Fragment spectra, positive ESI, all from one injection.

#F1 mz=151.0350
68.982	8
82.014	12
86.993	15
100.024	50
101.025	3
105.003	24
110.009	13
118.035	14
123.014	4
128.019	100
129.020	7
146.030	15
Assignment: Probably not a sample metabolite as such: magnesium adduct ion, MgC5H7N2O2+. tR 14 s.

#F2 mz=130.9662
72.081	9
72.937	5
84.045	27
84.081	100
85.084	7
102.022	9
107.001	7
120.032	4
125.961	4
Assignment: Probably not a sample metabolite as such: iron adduct ion, FeC2H5NO2+. A better scan would help confirm this. tR 14 s.

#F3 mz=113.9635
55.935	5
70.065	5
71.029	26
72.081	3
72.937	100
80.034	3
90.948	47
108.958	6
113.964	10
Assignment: Probably not a sample metabolite as such: iron adduct ion, FeC2H4NO+. tR 14 s.

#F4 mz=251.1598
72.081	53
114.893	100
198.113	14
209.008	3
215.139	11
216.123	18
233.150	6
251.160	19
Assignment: Likely formula C10H22N2O5 ([M+H]+, ion C10H23N2O5+). tR 15 s.

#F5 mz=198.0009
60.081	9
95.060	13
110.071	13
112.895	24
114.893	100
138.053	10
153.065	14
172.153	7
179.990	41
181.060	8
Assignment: Ion formula probably C5H5NNaO6+. A better scan would help confirm this. Some main peaks are unassigned, so the spectrum may be mixed. tR 15 s.

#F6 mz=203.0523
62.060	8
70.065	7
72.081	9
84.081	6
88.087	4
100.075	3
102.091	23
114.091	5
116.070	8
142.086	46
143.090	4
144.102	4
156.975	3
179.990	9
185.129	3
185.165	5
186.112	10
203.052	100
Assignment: No formula scored well. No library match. tR 16 s.

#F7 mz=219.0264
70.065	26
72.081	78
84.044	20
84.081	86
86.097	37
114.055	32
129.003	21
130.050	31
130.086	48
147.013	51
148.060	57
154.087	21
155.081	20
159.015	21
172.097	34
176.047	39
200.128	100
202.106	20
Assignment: Fragments with one fitting formula: 130.050 C5H8NO3+, 114.055 C5H8NO2+, 84.044 C4H6NO+, 70.065 C4H8N+. Often a marker: 84.044 (glutamate or glutamine fragment), 70.065 (proline immonium); isomers are possible. No formula scored well. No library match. tR 17 s.

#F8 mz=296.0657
86.096	14 C5H12N+
104.107	100 C5H14NO+ choline
105.110	5
112.896	6
176.894	7
180.904	16
198.876	20
212.852	6
236.992	22 C5H11KO6P+ (piece *CCOP(=O)([O-])OCC(O)CO)
296.065	29 C8H20KNO6P+ (precursor)
Assignment: Likely Glycero-3-phosphocholine, C[N+](C)(C)CCOP(=O)([O-])OCC(O)CO (C8H20NO6P, [M+K]+). A better scan would help confirm this. tR 17 s.
Candidates for C8H20NO6P [M+K]+, with the chance of each: Glycero-3-phosphocholine, C[N+](C)(C)CCOP(=O)([O-])OCC(O)CO 0.89 | not listed 0.11

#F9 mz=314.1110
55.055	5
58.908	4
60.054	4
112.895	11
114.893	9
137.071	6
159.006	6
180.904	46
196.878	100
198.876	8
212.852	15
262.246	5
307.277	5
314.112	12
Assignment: Fragments with one fitting formula: 137.071 C7H9N2O+, 55.055 C4H7+. No formula scored well. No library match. tR 17 s.

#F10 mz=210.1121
55.055	9 C4H7+ (C7H9NO3 lost)
83.049	7 C5H7O+ (C6H9NO2 lost)
87.044	20 C4H7O2+ (C7H9NO lost)
101.060	22 C5H9O2+ (C6H7NO lost)
109.076	5
110.060	36 C6H8NO+ (C5H8O2 lost)
124.039	5 C6H6NO2+ (C5H10O lost)
124.075	17 C7H10NO+ (C4H6O2 lost)
138.090	5
146.019	7
150.055	25 C8H8NO2+ (C3H8O lost)
164.070	6 C9H10NO2+ (C2H6O lost)
166.061	17
166.085	22
192.065	9
193.095	10
198.985	7
210.111	100 C11H16NO3+ (precursor)
Assignment: Likely formula C11H15NO3 ([M+H]+, ion C11H16NO3+). tR 18 s.

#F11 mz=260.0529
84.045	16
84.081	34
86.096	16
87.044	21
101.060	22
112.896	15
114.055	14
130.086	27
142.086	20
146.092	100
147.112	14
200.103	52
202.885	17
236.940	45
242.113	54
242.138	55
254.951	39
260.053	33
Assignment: Ion formula probably C6H15NO8P+. This spectrum alone may not be enough to confirm it. tR 18 s.

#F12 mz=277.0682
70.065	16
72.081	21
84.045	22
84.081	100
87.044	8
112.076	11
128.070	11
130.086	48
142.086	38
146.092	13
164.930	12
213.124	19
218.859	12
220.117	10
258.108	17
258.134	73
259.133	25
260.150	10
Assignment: Fragments with one fitting formula: 146.092 C5H12N3O2+, 142.086 C7H12NO2+, 130.086 C6H12NO2+, 128.070 C6H10NO2+, 112.076 C6H10NO+, 87.044 C4H7O2+, 84.081 C5H10N+, 84.045 C4H6NO+, 72.081 C4H10N+, 70.065 C4H8N+. Often a marker: 84.081 (lysine or pipecolate immonium), 84.045 (glutamate or glutamine fragment), 70.065 (proline immonium); isomers are possible. No formula scored well. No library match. tR 18 s.

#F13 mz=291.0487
70.065	26 C4H8N+
77.933	10
84.081	22 C5H10N+
87.044	19 C4H7O2+
111.044	18 C6H7O2+ (C4H5KN4O2 lost)
112.896	21
130.050	13 C5H8NO3+ (C5H4KN3O lost)
137.142	13
146.092	58
158.921	14
159.027	79
175.002	100
198.973	25
268.891	21
272.150	22
274.127	27
Assignment: [M+K]+ of C10H12N4O4; best candidate, uncertain: Deoxyinosine, O=c1[nH]cnc2c1ncn2C1CC(O)C(CO)O1. tR 18 s.
Candidates for C10H12N4O4 [M+K]+, with the chance of each: Deoxyinosine, O=c1[nH]cnc2c1ncn2C1CC(O)C(CO)O1 0.64 | not listed 0.36

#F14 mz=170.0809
108.044	6 C6H6NO+ (C2H6O2 lost)
126.055	8 C6H8NO2+ (C2H4O lost)
134.060	25 C8H8NO+ (2 H2O lost)
152.071	100 C8H10NO2+ (H2O lost)
153.075	4
170.081	42 C8H12NO3+ (precursor)
Assignment: Likely pyridoxine, Cc1ncc(CO)c(CO)c1O (C8H11NO3, [M+H]+). tR 19 s.
Candidates for C8H11NO3 [M+H]+, with the chance of each: pyridoxine, Cc1ncc(CO)c(CO)c1O 0.80 | not listed 0.20

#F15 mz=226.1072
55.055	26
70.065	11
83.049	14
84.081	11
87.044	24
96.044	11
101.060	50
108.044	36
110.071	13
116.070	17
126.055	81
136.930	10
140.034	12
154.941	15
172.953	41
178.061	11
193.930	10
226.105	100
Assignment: Fragments with one fitting formula: 140.034 C6H6NO3+, 126.055 C6H8NO2+, 116.070 C5H10NO2+, 110.071 C5H8N3+, 108.044 C6H6NO+, 101.060 C5H9O2+, 96.044 C5H6NO+, 87.044 C4H7O2+, 84.081 C5H10N+, 83.049 C5H7O+, 70.065 C4H8N+, 55.055 C4H7+. Often a marker: 110.071 (histidine immonium); isomers are possible. No formula scored well. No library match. tR 19 s.

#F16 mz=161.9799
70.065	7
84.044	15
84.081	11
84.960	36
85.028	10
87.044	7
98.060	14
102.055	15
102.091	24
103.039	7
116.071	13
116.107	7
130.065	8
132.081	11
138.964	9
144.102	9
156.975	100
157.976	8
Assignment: No formula scored well. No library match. tR 20 s.

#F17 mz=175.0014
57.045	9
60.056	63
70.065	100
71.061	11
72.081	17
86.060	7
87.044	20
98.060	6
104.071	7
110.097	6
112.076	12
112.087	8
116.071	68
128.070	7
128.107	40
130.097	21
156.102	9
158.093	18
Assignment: No formula scored well. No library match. tR 20 s.

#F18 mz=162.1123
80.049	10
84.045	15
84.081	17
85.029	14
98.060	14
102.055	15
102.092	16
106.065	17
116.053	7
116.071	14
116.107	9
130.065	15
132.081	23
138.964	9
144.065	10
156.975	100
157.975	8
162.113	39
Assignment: The ion is C7H16NO3+. tR 21 s.

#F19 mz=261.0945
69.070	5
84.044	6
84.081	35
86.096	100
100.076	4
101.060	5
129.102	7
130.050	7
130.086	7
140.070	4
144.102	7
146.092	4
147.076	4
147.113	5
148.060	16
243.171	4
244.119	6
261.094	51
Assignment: Fragments with one fitting formula: 130.086 C6H12NO2+, 130.050 C5H8NO3+, 129.102 C6H13N2O+, 101.060 C5H9O2+, 86.096 C5H12N+, 84.081 C5H10N+, 84.044 C4H6NO+, 69.070 C5H9+. Often a marker: 86.096 (leucine or isoleucine immonium), 84.081 (lysine or pipecolate immonium); isomers are possible. No formula scored well. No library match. tR 22 s.

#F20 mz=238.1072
55.055	22 C4H7+ (C8H9NO4 lost)
59.049	7 C3H7O+ (C9H9NO3 lost)
70.065	7 C4H8N+ (C8H8O4 lost)
83.049	10 C5H7O+ (C7H9NO3 lost)
84.081	7 C5H10N+ (C7H6O4 lost)
85.028	6 C4H5O2+ (C8H11NO2 lost)
87.044	12 C4H7O2+ (C8H9NO2 lost)
101.060	38 C5H9O2+ (C7H7NO2 lost)
108.081	16 C7H10N+ (C5H6O4 lost)
110.060	8 C6H8NO+ (C6H8O3 lost)
136.076	7 C8H10NO+ (C4H6O3 lost)
138.055	68 C7H8NO2+ (C5H8O2 lost)
138.091	12 C8H12NO+ (C4H4O3 lost)
146.061	10 C9H8NO+ (C3H8O3 lost)
152.070	14 C8H10NO2+ (C4H6O2 lost)
192.101	12 C11H14NO2+ (CH2O2 lost)
220.058	7
238.107	100 C12H16NO4+ (precursor)
Assignment: Likely formula C12H15NO4 ([M+H]+, ion C12H16NO4+). tR 24 s.

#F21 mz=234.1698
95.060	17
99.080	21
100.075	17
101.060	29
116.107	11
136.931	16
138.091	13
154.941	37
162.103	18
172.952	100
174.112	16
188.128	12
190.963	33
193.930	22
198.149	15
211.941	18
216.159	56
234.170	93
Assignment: Likely formula C11H23NO4 ([M+H]+, ion C11H24NO4+). tR 24 s.

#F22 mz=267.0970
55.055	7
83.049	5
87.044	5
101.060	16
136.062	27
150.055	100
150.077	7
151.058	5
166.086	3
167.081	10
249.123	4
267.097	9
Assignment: Fragments with one fitting formula: 167.081 C8H11N2O2+, 150.077 C6H8N5+, 136.062 C5H6N5+, 101.060 C5H9O2+, 55.055 C4H7+. Often a marker: 136.062 (protonated adenine); isomers are possible. Formula candidates: C12H15N2O5+, score 0.13. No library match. tR 25 s.

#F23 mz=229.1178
70.065	15 C4H8N+ (C6H9NO4 lost)
72.081	9 C4H10N+ (C6H7NO4 lost)
84.044	11 C4H6NO+ (C6H11NO3 lost)
84.081	6 C5H10N+ (C5H7NO4 lost)
86.097	7 C5H12N+ (C5H5NO4 lost)
87.044	5 C4H7O2+ (C6H10N2O2 lost)
100.076	7 C5H10NO+ (C5H7NO3 lost)
101.060	8 C5H9O2+ (C5H8N2O2 lost)
116.070	6 C5H10NO2+ (C5H7NO2 lost)
118.086	8 C5H12NO2+ (C5H5NO2 lost)
130.086	6 C6H12NO2+ (C4H5NO2 lost)
165.102	6 C9H13N2O+ (CH2O2 + H2O lost)
182.117	7
183.112	20 C9H15N2O2+ (CH2O2 lost)
193.097	9 C10H13N2O2+ (2 H2O lost)
198.087	6
211.108	9 C10H15N2O3+ (H2O lost)
229.119	100 C10H17N2O4+ (precursor)
Assignment: Likely formula C10H16N2O4 ([M+H]+, ion C10H17N2O4+). tR 25 s.
Candidates for C10H16N2O4 [M+H]+, with the chance of each: Pyroglutamylvaline, CC(C)C(NC(=O)C1CCC(=O)N1)C(=O)O 0.23 | not listed 0.77

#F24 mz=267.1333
55.055	7 C4H7+
83.049	3
87.044	3
101.060	15 C5H9O2+ (C8H10N2O2 lost)
136.062	40
149.071	4
150.055	100 C8H8NO2+ (C5H11NO2 lost)
150.076	4 C5H12NO4+ (C8H7N lost)
151.059	4
166.086	4
167.081	14 C8H11N2O2+ (C5H8O2 lost)
168.066	5 C8H10NO3+ (C5H9NO lost)
267.134	53 C13H19N2O4+ (precursor)
Assignment: Ion formula probably C13H19N2O4+. This spectrum alone may not be enough to confirm it. tR 25 s.
Candidates for C13H18N2O4 [M+H]+, with the chance of each: 2-(4-aminobutanoylamino)-3-(4-hydroxyphenyl)propanoic acid, NCCCC(=O)NC(Cc1ccc(O)cc1)C(=O)O 0.13 | CC(CC(N)=O)NC(Cc1ccc(O)cc1)C(=O)O 0.04 | not listed 0.83

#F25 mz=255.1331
55.055	4 C4H7+
69.045	5 C3H5N2+ (C9H14O4 lost)
70.065	5 C4H8N+ (C8H11NO4 lost)
83.049	4 C5H7O+ (C7H12N2O3 lost)
83.060	4 C4H7N2+ (C8H12O4 lost)
87.044	11 C4H7O2+ (C8H12N2O2 lost)
101.060	10 C5H9O2+ (C7H10N2O2 lost)
115.894	4
140.070	5 C7H10NO2+ (C5H9NO2 lost)
155.081	9 C7H11N2O2+ (C5H8O2 lost)
156.065	7 C7H10NO3+ (C5H9NO lost)
169.097	17 C8H13N2O2+ (C4H6O2 lost)
170.879	4
172.953	7
188.135	4
209.094	4
255.133	100 C12H19N2O4+ (precursor)
Assignment: The ion is C12H19N2O4+. A better scan would help confirm this. tR 26 s.

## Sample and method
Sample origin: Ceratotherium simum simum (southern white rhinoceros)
Mass spectrometer: Q Exactive
Study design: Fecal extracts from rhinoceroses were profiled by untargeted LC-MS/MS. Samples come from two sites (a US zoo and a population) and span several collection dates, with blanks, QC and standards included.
Sample: sex: female; latitude and longitude as deposited: 32.88 N, 117.23 W; extract: methanol-water (1:1); method: C18 reverse phase, positive ESI, Q Exactive; health: healthy; setting: zoo; material: feces
Study: SD Zoo - Rhino fecal samples 2019
Keywords: Rhino, fecal
